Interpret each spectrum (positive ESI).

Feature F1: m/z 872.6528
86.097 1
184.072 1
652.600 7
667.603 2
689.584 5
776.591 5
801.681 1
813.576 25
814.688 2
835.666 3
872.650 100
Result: Likely formula C50H92NO7P ([M+Na]+, ion C50H92NNaO7P+). Class: Glycerophospholipids. Confidence 0.85. Retention time: 481 s.
Assigned peaks: 813.576: C47H83NaO7P+ loss of C3H9N | 872.650: C50H92NNaO7P+ (precursor)

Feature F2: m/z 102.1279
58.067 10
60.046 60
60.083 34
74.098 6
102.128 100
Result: Ion formula probably C6H16N+. Retention time: 477 s.

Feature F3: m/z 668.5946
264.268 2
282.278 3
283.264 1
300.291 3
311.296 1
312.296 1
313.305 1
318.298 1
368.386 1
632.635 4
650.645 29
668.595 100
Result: Composition C42H79NNaO3+; not identified further. This ion alone may not settle the call. Retention time: 488 s.

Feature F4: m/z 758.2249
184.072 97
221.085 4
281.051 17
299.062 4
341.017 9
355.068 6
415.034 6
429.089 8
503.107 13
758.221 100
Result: Reads as siloxane background ion. Confidence 0.95. Retention time: 516 s.

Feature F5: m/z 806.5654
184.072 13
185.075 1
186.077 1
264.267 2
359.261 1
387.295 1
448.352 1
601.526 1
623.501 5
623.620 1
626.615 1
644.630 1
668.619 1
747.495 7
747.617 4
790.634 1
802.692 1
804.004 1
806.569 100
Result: Likely formula C46H80NO8P ([M+H]+, ion C46H81NO8P+). Class: Glycerophospholipids. Confidence 0.87. Retention time: 488 s.
Assigned peaks: 184.072: C5H15NO4P+ | 264.267: C18H34N+ | 448.352: C24H51NO4P+ | 747.495: C43H72O8P+ loss of C3H9N | 806.569: C46H81NO8P+ (precursor)

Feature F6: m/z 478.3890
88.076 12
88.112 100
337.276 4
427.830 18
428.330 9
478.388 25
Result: Ion formula probably C29H52NO4+. Confidence 0.87. Retention time: 519 s.
Assigned peaks: 88.076: C4H10NO+ | 88.112: C5H14N+ | 478.388: C29H52NO4+ (precursor)

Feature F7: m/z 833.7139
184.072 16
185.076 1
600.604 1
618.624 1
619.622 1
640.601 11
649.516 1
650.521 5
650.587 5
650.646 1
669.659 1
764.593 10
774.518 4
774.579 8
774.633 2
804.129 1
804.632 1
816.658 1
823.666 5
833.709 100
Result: Likely formula C47H97N2O7P ([M+H]+, ion C47H98N2O7P+). A better scan would help confirm this. Confidence 0.85. Retention time: 489 s.
Assigned peaks: 184.072: C5H15NO4P+ | 649.516: C36H74O7P+ | 650.587: C37H81NO5P+ | 774.633: C44H89NO7P+ loss of C3H9N | 833.709: C47H98N2O7P+ (precursor)

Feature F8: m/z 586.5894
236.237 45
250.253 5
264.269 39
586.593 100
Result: Likely formula C40H79NO3 ([M+H-2H2O]+, ion C40H76NO+). Confidence 0.84. Retention time: 510 s.
Assigned peaks: 236.237: C16H30N+ | 250.253: C17H32N+ | 264.269: C18H34N+ | 586.593: C40H76NO+ (precursor)

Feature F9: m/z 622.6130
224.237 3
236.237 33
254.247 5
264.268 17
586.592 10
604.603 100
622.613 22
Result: A weak lead: Cer 40:1;O2, C40H79NO3, [M+H]+. Confidence 0.56. Retention time: 511 s.
Assigned peaks: 236.237: C16H30N+ | 254.247: C16H32NO+ | 264.268: C18H34N+ | 586.592: C40H76NO+ loss of 2 H2O | 604.603: C40H78NO2+ loss of H2O | 622.613: C40H80NO3+ (precursor)

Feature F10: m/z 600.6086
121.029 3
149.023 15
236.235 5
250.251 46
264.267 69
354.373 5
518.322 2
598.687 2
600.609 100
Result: Probably Cer 41:1;O2, C41H81NO3, as [M+H-2H2O]+. Confidence 0.79. Retention time: 523 s.
Assigned peaks: 250.251: C17H32N+ | 264.267: C18H34N+ | 354.373: C23H48NO+ | 600.609: C41H78NO+ (precursor)

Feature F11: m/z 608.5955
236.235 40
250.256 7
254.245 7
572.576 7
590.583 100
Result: A weak lead: Cer 39:1;O2, C39H77NO3, [M+H]+. Confidence 0.62. Retention time: 498 s.
Assigned peaks: 236.235: C16H30N+ | 572.576: C39H74NO+ loss of 2 H2O | 590.583: C39H76NO2+ loss of H2O

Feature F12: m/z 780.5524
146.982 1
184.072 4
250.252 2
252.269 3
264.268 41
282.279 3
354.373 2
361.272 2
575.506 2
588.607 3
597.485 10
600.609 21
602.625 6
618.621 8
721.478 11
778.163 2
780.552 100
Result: Probably PC 36:5, C44H78NO8P, as [M+H]+. A better scan would help confirm this. Confidence 0.72. Retention time: 487 s.
Assigned peaks: 184.072: C5H15NO4P+ | 252.269: C17H34N+ | 264.268: C18H34N+ | 282.279: C18H36NO+ | 354.373: C23H48NO+ | 361.272: C23H37O3+ | 600.609: C41H78NO+ | 721.478: C41H70O8P+ loss of C3H9N | 780.552: C44H79NO8P+ (precursor)

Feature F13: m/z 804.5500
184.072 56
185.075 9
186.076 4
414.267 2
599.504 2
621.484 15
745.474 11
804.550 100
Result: Probably PC 38:7, C46H78NO8P, as [M+H]+. A better scan would help confirm this. Confidence 0.75. Retention time: 499 s.
Assigned peaks: 184.072: C5H15NO4P+ | 745.474: C43H70O8P+ loss of C3H9N | 804.550: C46H79NO8P+ (precursor)

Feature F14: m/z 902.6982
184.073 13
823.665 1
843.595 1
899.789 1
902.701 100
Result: A weak lead: PC O-46:7, C54H96NO7P, [M+H]+. Confidence 0.68. Retention time: 494 s.
Assigned peaks: 184.073: C5H15NO4P+ | 902.701: C54H97NO7P+ (precursor)

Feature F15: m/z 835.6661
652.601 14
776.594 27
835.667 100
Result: Probably SM 42:2;O2, C47H93N2O6P, as [M+Na]+. Confidence 0.82. Retention time: 469 s.
Assigned peaks: 776.594: C44H84NNaO6P+ loss of C3H9N | 835.667: C47H93N2NaO6P+ (precursor)

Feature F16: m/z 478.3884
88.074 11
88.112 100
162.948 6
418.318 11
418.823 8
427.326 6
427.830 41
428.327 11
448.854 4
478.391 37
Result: Ion formula probably C29H52NO4+. A better scan would help confirm this. Confidence 0.86. Retention time: 498 s.
Assigned peaks: 88.074: C4H10NO+ | 88.112: C5H14N+ | 478.391: C29H52NO4+ (precursor)

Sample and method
Organism: Homo sapiens
Preparation in this study: Serum lipid extraction.
Method: LC-QTOF positive mode
Material: serum
Clinical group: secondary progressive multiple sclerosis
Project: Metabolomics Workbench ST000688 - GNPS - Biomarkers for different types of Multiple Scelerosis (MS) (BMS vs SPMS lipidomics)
Keywords: Metabolomics Workbench, ST000688, MS analysis
